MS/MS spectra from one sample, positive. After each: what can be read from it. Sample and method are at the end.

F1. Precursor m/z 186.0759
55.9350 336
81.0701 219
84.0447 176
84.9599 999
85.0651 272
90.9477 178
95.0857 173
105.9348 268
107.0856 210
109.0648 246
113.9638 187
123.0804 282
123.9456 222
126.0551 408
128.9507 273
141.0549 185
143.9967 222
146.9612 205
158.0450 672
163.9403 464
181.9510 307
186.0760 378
Ion formula probably C8H12NO4+. Much of the strong signal is not assigned to this ion. Observed at 34 s.

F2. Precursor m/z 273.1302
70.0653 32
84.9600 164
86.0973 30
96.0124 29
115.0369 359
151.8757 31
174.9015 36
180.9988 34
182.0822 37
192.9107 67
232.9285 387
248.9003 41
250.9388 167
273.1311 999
The ion is C11H22NaO6+. A better scan would help confirm this. Observed at 34 s.

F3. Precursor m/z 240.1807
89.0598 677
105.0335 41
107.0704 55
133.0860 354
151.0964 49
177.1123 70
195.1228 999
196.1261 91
[M+NH4]+ of C10H22O5, probably 3,6,9,12-Tetraoxatetradecan-1-ol, CCOCCOCCOCCOCCO. Class: Organooxygen compounds. Estimated probability 0.73. Observed at 35 s.
Candidates for C10H22O5 [M+NH4]+, with the chance of each: 73% 3,6,9,12-Tetraoxatetradecan-1-ol, CCOCCOCCOCCOCCO; 27% something else
Peaks: 195.1228 = C8H19O5+ (C2H7N lost); 177.1123 = C8H17O4+ (C2H9NO lost); 151.0964 = C6H15O4+ (piece *OCCOCCOCCO); 107.0704 = C4H11O3+ (piece *OCCOCCO); 89.0598 = C4H9O2+

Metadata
Organism or sample type: Homo sapiens
Acquired on: Q Exactive
Study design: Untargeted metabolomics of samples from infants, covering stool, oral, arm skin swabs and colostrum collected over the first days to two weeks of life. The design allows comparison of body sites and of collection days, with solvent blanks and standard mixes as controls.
Material: feces
Extract: ethanol-water (9:1)
Method: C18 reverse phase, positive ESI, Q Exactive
Time: day 6
Keywords: SEED, untargeted metabolomics, fecal
